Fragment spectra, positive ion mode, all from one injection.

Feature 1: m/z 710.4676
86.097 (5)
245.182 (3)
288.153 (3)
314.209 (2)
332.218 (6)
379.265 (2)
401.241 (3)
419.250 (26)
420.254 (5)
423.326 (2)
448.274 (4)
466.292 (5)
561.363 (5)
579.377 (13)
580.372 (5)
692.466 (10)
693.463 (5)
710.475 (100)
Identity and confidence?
Low-mass fragments fit 86.097 C5H12N+. Often a marker: 86.097 (leucine or isoleucine immonium); isomers are possible. It comes off at 153 s.

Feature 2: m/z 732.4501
277.159 (3) [C20H21O+]
460.276 (3)
476.276 (3) [C25H38N3O6+]
488.257 (2)
490.270 (4)
506.285 (18)
558.346 (8)
575.353 (5)
601.382 (2)
619.364 (44)
620.366 (9)
621.357 (3)
688.426 (6)
702.424 (4)
703.459 (3)
705.536 (4)
714.434 (5) [C36H61N5NaO8+ (H2O lost)]
732.449 (100) [precursor]
Which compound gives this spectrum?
Tentative composition C36H63N5NaO9+. Confidence 0.55. It comes off at 154 s.

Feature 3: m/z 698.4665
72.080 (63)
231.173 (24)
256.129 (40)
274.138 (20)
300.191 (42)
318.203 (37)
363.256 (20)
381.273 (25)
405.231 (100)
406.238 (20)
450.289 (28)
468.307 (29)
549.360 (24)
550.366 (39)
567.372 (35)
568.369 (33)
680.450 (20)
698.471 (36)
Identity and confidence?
Low-mass fragments fit 72.080 C4H10N+. It comes off at 156 s.

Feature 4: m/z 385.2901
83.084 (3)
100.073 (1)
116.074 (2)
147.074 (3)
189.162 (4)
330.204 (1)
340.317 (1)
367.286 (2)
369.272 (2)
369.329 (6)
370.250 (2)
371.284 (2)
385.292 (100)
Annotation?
Tentative composition C20H42NaO5+. This ion alone may not settle the call. It comes off at 158 s.

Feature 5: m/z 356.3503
55.054 (61) [C4H7+]
56.058 (10)
57.068 (25)
63.062 (7)
69.069 (71) [C5H9+]
70.065 (100) [C4H8N+]
71.066 (20)
71.083 (7)
83.085 (19) [C6H11+]
86.060 (10) [C4H8NO+]
88.075 (78) [C4H10NO+]
97.101 (9) [C7H13+]
102.089 (7)
103.098 (8)
106.085 (24) [C4H12NO2+]
261.863 (7)
356.350 (9) [precursor]
What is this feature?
[M+H]+ of C22H45NO2; a weak lead is n-oleyldiethanolamine, CCCCCCCCC=CCCCCCCCCN(CCO)CCO or something close to it. Confidence 0.69. It comes off at 158 s.
Possible structures for C22H45NO2 [M+H]+ (probability): n-oleyldiethanolamine, CCCCCCCCC=CCCCCCCCCN(CCO)CCO (0.69); none of these (0.31)

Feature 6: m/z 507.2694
57.070 (51) [C4H9+]
71.084 (19) [C5H11+]
83.087 (19)
284.297 (8)
296.292 (11)
304.115 (15)
359.187 (18) [C21H27O5+]
360.182 (9)
401.041 (2)
507.270 (100) [precursor]
Annotation?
Likely CCCc1ccc(C2OC(C(O)CO)C3OC(c4ccc(CCC)cc4)OC(CCC)C3O2)cc1 (C29H40O6, [M+Na]+). This ion alone may not settle the call. Confidence 0.78. It comes off at 159 s.

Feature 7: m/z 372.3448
57.068 (3)
87.044 (50) [C4H7O2+]
88.045 (5)
184.104 (2)
286.313 (4)
287.315 (2)
312.327 (30) [C20H42NO+ (C2H4O2 lost)]
313.325 (9)
372.347 (100) [precursor]
Identity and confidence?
Tentative composition C22H46NO3+. This scan alone may not settle the call. Confidence 0.75. It comes off at 160 s.

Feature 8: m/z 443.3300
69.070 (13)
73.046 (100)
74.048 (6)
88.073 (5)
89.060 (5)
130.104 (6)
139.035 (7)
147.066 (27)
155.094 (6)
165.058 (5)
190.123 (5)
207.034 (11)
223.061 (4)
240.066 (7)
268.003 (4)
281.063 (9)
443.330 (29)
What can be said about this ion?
Likely siloxane background ion. This scan alone may not settle the call. Confidence 0.93. It comes off at 164 s.

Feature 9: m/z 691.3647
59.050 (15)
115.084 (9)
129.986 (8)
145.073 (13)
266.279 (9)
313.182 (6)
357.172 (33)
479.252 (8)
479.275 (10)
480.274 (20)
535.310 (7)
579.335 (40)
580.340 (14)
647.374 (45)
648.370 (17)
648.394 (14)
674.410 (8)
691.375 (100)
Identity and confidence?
Losses from the precursor: CO2 to 647.374. Low-mass fragments fit 59.050 C3H7O+. It comes off at 166 s.

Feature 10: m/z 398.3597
55.055 (2) [C4H7+]
87.043 (43) [C4H7O2+]
88.046 (4)
102.092 (2) [C5H12NO+]
137.131 (2) [C10H17+]
145.070 (3)
296.298 (2)
312.330 (6)
338.339 (30) [C22H44NO+ (C2H4O2 lost)]
339.347 (8)
340.349 (2)
357.351 (2)
398.364 (100) [precursor]
What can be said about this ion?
Tentative composition C24H48NO3+. Confidence 0.67. It comes off at 168 s.

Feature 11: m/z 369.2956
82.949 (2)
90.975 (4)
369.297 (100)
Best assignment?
Likely siloxane background ion. This scan alone may not settle the call. Confidence 0.92. It comes off at 172 s.

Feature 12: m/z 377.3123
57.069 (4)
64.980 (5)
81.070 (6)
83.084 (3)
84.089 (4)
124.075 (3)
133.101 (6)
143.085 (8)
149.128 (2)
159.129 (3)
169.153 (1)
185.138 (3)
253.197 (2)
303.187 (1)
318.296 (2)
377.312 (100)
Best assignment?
Low-mass fragments fit 143.085 C11H11+, 133.101 C10H13+, 83.084 C6H11+, 81.070 C6H9+, 57.069 C4H9+. It comes off at 173 s.

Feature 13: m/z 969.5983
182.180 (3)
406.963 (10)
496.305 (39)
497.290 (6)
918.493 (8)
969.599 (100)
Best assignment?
Tentative composition C56H88N2NaO6P2+. This ion alone may not settle the call. It comes off at 177 s.

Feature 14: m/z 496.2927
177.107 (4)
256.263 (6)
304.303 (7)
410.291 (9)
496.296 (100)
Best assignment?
Tentative composition C28H44NNaO3P+. This ion alone may not settle the call. It comes off at 178 s.

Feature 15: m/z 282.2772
55.052 (22)
57.069 (100) [C4H9+]
58.062 (30)
59.050 (26) [C3H7O+]
69.072 (33)
70.073 (17)
83.085 (31) [C6H11+]
93.069 (38) [C7H9+]
95.084 (30) [C7H11+]
97.102 (23) [C7H13+]
99.121 (19)
114.092 (23) [C6H12NO+]
135.113 (29)
149.128 (33)
165.165 (29)
167.148 (22)
184.169 (20) [C11H22NO+ (C7H14 lost)]
191.179 (16)
What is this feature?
Likely formula C18H35NO ([M+H]+, ion C18H36NO+). Confidence 0.77. It comes off at 181 s.

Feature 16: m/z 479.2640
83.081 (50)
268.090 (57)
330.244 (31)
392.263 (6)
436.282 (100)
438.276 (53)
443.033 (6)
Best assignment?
Tentative composition C28H41NaO3P+. This ion alone may not settle the call. It comes off at 181 s.

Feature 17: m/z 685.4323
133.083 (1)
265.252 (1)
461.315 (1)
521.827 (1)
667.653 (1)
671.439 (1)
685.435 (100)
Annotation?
Ion formula C42H63NaO4P+; adduct and structure open. This ion alone may not settle the call. It comes off at 183 s.

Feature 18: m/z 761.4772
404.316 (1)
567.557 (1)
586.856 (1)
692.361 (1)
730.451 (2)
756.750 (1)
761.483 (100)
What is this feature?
Ion formula C41H70NaO11+; adduct and structure open. This ion alone may not settle the call. It comes off at 185 s.

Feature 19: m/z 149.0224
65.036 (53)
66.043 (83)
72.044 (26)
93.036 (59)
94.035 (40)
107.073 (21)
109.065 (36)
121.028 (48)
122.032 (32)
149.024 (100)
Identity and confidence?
Ion formula C8H5O3+; adduct and structure open. Much of the strong signal is not assigned to this ion. It comes off at 186 s.

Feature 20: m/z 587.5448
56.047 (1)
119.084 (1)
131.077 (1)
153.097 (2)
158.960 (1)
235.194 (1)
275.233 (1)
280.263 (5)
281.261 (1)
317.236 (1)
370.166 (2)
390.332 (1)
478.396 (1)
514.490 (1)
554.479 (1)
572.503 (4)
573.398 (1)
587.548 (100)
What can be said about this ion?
Ion formula C36H72N2NaO2+; adduct and structure open. This ion alone may not settle the call. It comes off at 190 s.

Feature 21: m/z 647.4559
57.069 (2) [C4H9+]
91.053 (1) [C7H7+]
107.090 (1)
119.085 (1) [C9H11+]
133.100 (2) [C10H13+]
147.116 (2) [C11H15+]
189.163 (1) [C14H21+]
227.212 (1)
291.113 (1) [C16H20O3P+]
305.310 (1)
347.176 (1)
423.192 (1)
441.287 (3)
442.318 (1)
479.258 (1)
629.876 (1)
647.461 (100) [precursor]
Which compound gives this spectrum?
Tentatively Irgafos 168, CC(C)(C)c1ccc(OP(Oc2ccc(C(C)(C)C)cc2C(C)(C)C)Oc2ccc(C(C)(C)C)cc2C(C)(C)C)c(C(C)(C)C)c1 (C42H63O3P, [M+H]+). Class: Benzene and substituted derivatives. Confidence 0.56. It comes off at 191 s.
Possible structures for C42H63O3P [M+H]+ (probability): Irgafos 168, CC(C)(C)c1ccc(OP(Oc2ccc(C(C)(C)C)cc2C(C)(C)C)Oc2ccc(C(C)(C)C)cc2C(C)(C)C)c(C(C)(C)C)c1 (0.56); none of these (0.44)

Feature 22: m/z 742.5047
107.083 (26)
125.095 (100) [C8H13O+]
126.100 (24)
149.094 (51) [C10H13O+]
153.090 (24) [C9H13O2+]
167.104 (27)
171.101 (39) [C9H15O3+]
207.136 (25) [C13H19O2+]
235.164 (18)
247.162 (19)
265.180 (32) [C16H25O3+]
461.324 (42) [C28H45O5+]
462.329 (21)
479.318 (19) [C24H47O9+]
515.334 (26)
640.430 (20)
657.435 (44) [C39H61O8+ (CH11NO3 lost)]
658.434 (20) [C38H60NO8+ (C2H12O3 lost)]
Annotation?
Tentatively Nigericin, COC1CC(CC2CCC(C)C(C(C)C(=O)O)O2)OC2(OC(C)(C3CCC(C)(C4OC(C5OC(O)(CO)C(C)CC5C)CC4C)O3)CC2C)C1C (C40H68O11, [M+NH4]+). Confidence 0.57. It comes off at 193 s.
Possible structures for C40H68O11 [M+NH4]+ (probability): Nigericin, COC1CC(CC2CCC(C)C(C(C)C(=O)O)O2)OC2(OC(C)(C3CCC(C)(C4OC(C5OC(O)(CO)C(C)CC5C)CC4C)O3)CC2C)C1C (0.57); Abierixin, COC1CC(CC(O)CCC(C)C=C(C)C(=O)O)OC2(OC(C)(C3CCC(C)(C4OC(C5OC(O)(CO)C(C)CC5C)CC4C)O3)CC2C)C1C (0.03); none of these (0.40)

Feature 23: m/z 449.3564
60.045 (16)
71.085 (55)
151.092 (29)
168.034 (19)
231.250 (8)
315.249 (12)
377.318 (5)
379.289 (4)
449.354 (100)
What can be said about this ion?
Low-mass fragments fit 71.085 C5H11+, 60.045 C2H6NO+. It comes off at 199 s.

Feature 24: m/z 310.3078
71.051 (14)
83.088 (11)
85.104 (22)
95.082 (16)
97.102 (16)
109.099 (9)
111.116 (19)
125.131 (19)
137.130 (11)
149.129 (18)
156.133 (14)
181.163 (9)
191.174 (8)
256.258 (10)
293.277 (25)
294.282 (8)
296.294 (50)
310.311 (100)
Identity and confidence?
Tentative composition C20H40NO+. This scan alone may not settle the call. It comes off at 201 s.

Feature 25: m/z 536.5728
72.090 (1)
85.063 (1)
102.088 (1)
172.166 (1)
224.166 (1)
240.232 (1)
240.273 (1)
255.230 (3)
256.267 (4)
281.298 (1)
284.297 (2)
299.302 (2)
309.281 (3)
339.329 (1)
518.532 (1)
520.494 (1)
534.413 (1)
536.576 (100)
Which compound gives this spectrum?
Ion formula C36H74NO+; adduct and structure open. This scan alone may not settle the call. It comes off at 202 s.

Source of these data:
Organism or sample type: Antarctic bacteria
Instrument: Agilent QTOF
Treatment: untreated control
Medium: YEME
Project: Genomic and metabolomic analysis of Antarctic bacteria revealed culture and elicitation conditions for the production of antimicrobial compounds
